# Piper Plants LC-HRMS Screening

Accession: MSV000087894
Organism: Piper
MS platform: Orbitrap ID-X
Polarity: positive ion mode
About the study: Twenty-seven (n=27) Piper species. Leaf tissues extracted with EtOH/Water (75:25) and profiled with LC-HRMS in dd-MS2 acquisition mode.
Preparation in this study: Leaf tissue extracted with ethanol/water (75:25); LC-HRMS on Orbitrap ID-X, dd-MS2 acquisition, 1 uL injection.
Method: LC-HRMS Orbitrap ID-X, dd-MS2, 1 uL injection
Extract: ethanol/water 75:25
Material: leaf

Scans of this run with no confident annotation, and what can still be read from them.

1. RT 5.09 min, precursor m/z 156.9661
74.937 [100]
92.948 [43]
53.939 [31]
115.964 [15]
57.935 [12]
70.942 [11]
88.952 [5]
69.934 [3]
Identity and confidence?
Reads as inorganic or metal-containing ion. (p = 0.80)

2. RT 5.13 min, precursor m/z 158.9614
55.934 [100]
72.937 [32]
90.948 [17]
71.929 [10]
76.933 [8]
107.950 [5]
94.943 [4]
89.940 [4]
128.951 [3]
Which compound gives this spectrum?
Reads as inorganic or metal-containing ion. (p = 0.80)

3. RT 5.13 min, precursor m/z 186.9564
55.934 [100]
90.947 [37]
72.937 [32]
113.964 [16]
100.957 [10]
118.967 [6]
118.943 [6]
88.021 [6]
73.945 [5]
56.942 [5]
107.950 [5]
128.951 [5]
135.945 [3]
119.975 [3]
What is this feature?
Reads as inorganic or metal-containing ion. (p = 0.80)

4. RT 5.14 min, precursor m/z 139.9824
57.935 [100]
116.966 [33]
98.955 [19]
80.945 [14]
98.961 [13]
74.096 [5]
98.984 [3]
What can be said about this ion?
Reads as inorganic or metal-containing ion. (p = 0.80)

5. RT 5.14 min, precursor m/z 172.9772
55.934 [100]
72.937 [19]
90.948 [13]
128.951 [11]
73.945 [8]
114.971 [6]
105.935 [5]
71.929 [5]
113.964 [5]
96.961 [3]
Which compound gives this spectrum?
Reads as inorganic or metal-containing ion. (p = 0.80)

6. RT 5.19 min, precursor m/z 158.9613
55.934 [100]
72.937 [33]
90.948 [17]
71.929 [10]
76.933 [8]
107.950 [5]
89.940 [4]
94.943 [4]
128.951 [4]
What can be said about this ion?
Reads as inorganic or metal-containing ion. (p = 0.80)

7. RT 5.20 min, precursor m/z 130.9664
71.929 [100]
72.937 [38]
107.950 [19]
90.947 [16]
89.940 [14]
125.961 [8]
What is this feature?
Reads as inorganic or metal-containing ion. (p = 0.80)

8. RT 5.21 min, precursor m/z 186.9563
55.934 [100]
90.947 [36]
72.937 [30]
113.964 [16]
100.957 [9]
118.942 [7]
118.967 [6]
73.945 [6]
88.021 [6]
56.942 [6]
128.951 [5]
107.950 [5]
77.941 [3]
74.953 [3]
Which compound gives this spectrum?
Reads as inorganic or metal-containing ion. (p = 0.80)

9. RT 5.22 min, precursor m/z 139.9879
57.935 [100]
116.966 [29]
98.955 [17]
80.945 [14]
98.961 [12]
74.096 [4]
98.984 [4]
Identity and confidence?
Reads as inorganic or metal-containing ion. (p = 0.80)

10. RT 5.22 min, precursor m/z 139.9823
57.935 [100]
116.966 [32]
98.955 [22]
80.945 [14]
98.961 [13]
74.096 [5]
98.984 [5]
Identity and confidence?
Reads as inorganic or metal-containing ion. (p = 0.80)

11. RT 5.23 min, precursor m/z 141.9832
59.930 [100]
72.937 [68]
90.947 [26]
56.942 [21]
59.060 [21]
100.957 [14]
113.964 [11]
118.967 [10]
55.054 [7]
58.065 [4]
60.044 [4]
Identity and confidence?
Reads as inorganic or metal-containing ion. (p = 0.80)

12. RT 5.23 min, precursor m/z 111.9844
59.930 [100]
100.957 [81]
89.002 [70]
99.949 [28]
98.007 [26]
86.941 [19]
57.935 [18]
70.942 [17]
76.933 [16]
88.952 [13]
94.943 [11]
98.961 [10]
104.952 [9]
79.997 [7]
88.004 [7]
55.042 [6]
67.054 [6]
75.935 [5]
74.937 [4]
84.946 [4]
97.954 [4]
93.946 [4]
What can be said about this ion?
Reads as inorganic or metal-containing ion. (p = 0.80)

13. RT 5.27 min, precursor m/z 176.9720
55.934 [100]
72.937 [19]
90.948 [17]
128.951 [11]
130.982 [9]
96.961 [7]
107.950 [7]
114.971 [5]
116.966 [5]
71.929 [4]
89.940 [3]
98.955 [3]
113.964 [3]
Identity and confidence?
Reads as inorganic or metal-containing ion. (p = 0.80)

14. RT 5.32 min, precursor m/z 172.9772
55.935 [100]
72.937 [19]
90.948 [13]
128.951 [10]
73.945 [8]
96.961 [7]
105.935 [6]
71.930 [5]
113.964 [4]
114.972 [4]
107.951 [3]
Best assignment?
Reads as inorganic or metal-containing ion. (p = 0.80)

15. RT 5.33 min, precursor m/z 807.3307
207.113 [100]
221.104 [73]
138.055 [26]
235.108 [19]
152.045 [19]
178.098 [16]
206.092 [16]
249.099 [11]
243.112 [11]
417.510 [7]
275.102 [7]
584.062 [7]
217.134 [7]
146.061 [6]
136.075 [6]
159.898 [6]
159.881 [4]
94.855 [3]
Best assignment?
Low-mass fragments fit 152.045 C6H6N3O2+, 138.055 C7H8NO2+, 136.075 C8H10NO+.

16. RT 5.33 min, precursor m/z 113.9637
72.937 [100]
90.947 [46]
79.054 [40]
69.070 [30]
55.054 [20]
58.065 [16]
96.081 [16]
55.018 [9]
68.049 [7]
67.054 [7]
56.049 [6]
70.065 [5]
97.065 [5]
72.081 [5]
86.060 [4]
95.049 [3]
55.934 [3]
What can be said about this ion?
Likely iron adduct ion: FeC2H4NO+. This scan alone may not settle the call. (p = 0.95)

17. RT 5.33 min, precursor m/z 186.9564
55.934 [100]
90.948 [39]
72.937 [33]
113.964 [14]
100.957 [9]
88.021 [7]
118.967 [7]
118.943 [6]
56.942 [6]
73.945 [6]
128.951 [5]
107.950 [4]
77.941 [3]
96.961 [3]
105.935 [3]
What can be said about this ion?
Reads as inorganic or metal-containing ion. (p = 0.80)

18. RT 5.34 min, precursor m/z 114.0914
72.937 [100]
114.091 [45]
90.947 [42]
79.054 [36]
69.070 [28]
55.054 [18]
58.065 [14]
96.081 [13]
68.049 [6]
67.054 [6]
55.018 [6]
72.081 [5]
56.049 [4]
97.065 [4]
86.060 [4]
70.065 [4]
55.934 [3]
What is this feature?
C6H12NO+; most likely C6H11NO as [M+H]+. No structure assigned.

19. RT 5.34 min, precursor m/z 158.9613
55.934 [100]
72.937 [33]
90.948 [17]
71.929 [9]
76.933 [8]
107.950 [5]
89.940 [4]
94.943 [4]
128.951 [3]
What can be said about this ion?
Reads as inorganic or metal-containing ion. (p = 0.80)

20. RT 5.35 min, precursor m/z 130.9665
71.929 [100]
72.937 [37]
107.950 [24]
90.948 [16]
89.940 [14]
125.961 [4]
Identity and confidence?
Reads as inorganic or metal-containing ion. (p = 0.80)

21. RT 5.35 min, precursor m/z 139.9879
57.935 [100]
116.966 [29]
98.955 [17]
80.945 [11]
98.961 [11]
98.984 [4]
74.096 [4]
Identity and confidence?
Reads as inorganic or metal-containing ion. (p = 0.80)

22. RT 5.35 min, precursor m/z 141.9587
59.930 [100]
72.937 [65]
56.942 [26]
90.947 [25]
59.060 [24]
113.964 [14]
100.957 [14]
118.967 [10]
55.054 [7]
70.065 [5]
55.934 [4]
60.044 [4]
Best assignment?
Reads as inorganic or metal-containing ion. (p = 0.80)
